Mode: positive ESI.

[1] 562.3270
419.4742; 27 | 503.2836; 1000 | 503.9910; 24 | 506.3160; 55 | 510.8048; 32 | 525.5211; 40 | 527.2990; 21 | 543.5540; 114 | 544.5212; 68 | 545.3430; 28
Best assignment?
Composition C26H54KNO7P+; not identified further. This scan alone may not settle the call. Much of the strong signal is not assigned to this ion. RT 9.2 min.

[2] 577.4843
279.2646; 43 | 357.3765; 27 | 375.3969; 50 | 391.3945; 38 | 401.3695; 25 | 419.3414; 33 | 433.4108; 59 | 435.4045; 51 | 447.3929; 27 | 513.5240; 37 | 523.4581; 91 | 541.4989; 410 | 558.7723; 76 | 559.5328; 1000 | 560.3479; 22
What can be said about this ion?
Composition C36H65O5+; not identified further. This scan alone may not settle the call. Much of the strong signal is not assigned to this ion. RT 8.7 min.

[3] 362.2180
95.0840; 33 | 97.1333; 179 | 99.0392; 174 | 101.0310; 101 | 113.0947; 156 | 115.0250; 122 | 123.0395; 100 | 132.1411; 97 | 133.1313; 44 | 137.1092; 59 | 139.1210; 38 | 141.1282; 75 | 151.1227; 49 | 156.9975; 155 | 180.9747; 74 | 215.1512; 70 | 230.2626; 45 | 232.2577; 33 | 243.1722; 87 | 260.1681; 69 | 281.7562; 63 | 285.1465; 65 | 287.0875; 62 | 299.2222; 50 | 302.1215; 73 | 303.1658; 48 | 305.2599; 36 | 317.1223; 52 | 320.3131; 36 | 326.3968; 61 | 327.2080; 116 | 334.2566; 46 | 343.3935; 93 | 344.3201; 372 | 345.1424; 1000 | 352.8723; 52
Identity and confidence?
Composition C17H32NO7+; not identified further. This scan alone may not settle the call. RT 9.1 min.

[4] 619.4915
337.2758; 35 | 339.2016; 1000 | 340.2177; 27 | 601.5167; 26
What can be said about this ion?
Tentative composition C36H68NaO6+. This scan alone may not settle the call. RT 9.4 min.

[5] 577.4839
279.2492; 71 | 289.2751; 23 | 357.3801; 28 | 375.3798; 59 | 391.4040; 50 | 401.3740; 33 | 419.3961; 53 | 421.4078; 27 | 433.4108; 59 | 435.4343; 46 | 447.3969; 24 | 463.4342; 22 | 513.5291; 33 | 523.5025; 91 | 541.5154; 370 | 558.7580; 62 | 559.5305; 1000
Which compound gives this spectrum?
Composition C36H65O5+; not identified further. This scan alone may not settle the call. Much of the strong signal is not assigned to this ion. RT 8.8 min.

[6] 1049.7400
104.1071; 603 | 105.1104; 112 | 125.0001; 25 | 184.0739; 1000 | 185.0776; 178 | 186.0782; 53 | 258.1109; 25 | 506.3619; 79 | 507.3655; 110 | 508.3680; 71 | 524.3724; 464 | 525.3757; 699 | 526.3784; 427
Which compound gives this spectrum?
Tentative composition C52H109N2O14P2+. What was isolated is the M+2 isotope of that ion. RT 9.2 min.

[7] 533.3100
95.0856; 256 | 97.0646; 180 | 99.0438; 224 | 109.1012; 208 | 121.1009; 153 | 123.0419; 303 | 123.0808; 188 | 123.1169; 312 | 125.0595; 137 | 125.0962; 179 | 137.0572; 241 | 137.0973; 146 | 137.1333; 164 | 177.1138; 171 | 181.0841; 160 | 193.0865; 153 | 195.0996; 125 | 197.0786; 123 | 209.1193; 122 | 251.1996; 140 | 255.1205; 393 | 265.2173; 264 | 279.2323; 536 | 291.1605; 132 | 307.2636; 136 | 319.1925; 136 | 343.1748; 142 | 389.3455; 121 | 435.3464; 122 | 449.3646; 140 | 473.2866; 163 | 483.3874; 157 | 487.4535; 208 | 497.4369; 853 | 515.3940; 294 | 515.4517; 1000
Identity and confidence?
Tentative composition C30H45O8+. This scan alone may not settle the call. RT 9.5 min.

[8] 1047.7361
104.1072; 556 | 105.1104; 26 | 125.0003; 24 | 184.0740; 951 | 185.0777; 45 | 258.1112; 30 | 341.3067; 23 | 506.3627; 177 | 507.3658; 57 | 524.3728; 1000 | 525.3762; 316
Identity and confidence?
Composition C52H109N2O14P2+; not identified further. Likely class: Glycerophospholipids. RT 9.1 min.
Fragment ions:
- m/z 184.0740 C5H15NO4P+
- m/z 104.1072 C5H14NO+

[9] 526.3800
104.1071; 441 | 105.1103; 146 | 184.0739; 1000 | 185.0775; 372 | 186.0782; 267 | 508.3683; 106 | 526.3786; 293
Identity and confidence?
Tentative composition C26H55NO7P+. What was isolated is the M+2 isotope of that ion. RT 9.2 min.

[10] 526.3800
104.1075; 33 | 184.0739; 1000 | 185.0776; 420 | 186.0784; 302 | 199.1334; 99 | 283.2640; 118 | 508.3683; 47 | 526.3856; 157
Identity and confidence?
Tentative composition C26H55NO7P+. What was isolated is the M+2 isotope of that ion. RT 8.8 min.

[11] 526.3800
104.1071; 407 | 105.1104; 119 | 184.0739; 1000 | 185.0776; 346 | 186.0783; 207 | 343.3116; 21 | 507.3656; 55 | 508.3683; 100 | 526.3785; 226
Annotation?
Tentative composition C26H55NO7P+. Likely class: Glycerophospholipids. What was isolated is the M+2 isotope of that ion. RT 9.1 min.

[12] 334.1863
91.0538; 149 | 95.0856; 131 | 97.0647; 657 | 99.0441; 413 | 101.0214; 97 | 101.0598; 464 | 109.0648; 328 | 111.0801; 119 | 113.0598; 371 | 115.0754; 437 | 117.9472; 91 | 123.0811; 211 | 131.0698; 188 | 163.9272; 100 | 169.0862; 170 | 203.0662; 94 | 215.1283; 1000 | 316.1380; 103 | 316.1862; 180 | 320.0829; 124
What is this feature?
Tentative composition C15H28NO7+. The call may need more than this one scan. RT 9.3 min.
Fragment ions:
- m/z 215.1283 C11H19O4+
- m/z 169.0862 C9H13O3+
- m/z 131.0698 C6H11O3+
- m/z 123.0811 C8H11O+
- m/z 115.0754 C6H11O2+
- m/z 113.0598 C6H9O2+
- m/z 111.0801 C7H11O+
- m/z 109.0648 C7H9O+
- m/z 101.0598 C5H9O2+
- m/z 99.0441 C5H7O2+
- m/z 97.0647 C6H9O+
- m/z 95.0856 C7H11+
- m/z 91.0538 C7H7+

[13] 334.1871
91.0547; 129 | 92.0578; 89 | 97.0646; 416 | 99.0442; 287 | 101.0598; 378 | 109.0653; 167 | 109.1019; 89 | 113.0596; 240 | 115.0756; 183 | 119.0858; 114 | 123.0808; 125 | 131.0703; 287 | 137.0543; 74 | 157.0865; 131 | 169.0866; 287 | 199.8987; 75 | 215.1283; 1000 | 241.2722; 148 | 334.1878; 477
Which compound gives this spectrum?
Tentative composition C15H28NO7+. The call may need more than this one scan. RT 9.0 min.
Fragment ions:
- m/z 334.1878 precursor
- m/z 215.1283 C11H19O4+
- m/z 169.0866 C9H13O3+
- m/z 157.0865 C8H13O3+
- m/z 131.0703 C6H11O3+
- m/z 123.0808 C8H11O+
- m/z 119.0858 C9H11+
- m/z 115.0756 C6H11O2+
- m/z 113.0596 C6H9O2+
- m/z 109.1019 C8H13+
- m/z 109.0653 C7H9O+
- m/z 101.0598 C5H9O2+
- m/z 99.0442 C5H7O2+
- m/z 97.0646 C6H9O+
- m/z 91.0547 C7H7+

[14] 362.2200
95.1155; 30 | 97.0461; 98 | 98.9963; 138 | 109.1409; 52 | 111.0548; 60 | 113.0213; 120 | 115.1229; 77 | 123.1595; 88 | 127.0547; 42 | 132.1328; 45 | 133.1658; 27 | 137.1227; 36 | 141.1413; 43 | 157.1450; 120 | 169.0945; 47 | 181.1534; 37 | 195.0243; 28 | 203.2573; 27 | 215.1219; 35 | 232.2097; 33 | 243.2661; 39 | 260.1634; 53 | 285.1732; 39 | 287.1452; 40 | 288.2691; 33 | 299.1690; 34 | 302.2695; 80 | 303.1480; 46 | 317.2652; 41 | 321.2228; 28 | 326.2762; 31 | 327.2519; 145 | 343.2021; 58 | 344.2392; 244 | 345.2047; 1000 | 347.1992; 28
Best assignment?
Low-mass fragments fit 157.1450 C7H17N4+, 115.1229 C6H15N2+, 111.0548 C5H7N2O+. No confident formula. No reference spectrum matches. RT 9.3 min.

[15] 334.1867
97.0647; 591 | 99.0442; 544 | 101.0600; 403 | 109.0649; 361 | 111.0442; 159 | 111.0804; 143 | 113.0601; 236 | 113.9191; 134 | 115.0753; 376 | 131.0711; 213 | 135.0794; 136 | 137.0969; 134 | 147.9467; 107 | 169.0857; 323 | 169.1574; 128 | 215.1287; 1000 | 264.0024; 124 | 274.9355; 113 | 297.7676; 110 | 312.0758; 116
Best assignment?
Ion C15H28NO7+, likely [M+NH4]+ of C15H24O7; structure open. This scan alone may not settle the call. RT 8.8 min.
Fragment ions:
- m/z 215.1287 C11H19O4+
- m/z 169.0857 C9H13O3+
- m/z 137.0969 C9H13O+
- m/z 131.0711 C6H11O3+
- m/z 115.0753 C6H11O2+
- m/z 113.0601 C6H9O2+
- m/z 111.0804 C7H11O+
- m/z 111.0442 C6H7O2+
- m/z 109.0649 C7H9O+
- m/z 101.0600 C5H9O2+
- m/z 99.0442 C5H7O2+
- m/z 97.0647 C6H9O+

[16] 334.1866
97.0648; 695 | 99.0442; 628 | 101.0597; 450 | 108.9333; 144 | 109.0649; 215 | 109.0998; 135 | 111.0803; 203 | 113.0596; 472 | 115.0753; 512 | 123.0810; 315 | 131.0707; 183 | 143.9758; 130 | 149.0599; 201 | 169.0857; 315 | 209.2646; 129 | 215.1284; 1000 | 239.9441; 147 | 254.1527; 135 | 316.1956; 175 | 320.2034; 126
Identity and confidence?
Tentative composition C15H28NO7+. The call may need more than this one scan. RT 9.4 min.
Fragment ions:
- m/z 254.1527 C14H22O4+•
- m/z 215.1284 C11H19O4+
- m/z 169.0857 C9H13O3+
- m/z 149.0599 C9H9O2+
- m/z 131.0707 C6H11O3+
- m/z 123.0810 C8H11O+
- m/z 115.0753 C6H11O2+
- m/z 113.0596 C6H9O2+
- m/z 111.0803 C7H11O+
- m/z 109.0649 C7H9O+
- m/z 101.0597 C5H9O2+
- m/z 99.0442 C5H7O2+
- m/z 97.0648 C6H9O+

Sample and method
Species: Homo sapiens
Instrument: LTQ Velos ETD
Material: blood plasma
Method: LC-MS/MS lipidomics, positive mode
Study: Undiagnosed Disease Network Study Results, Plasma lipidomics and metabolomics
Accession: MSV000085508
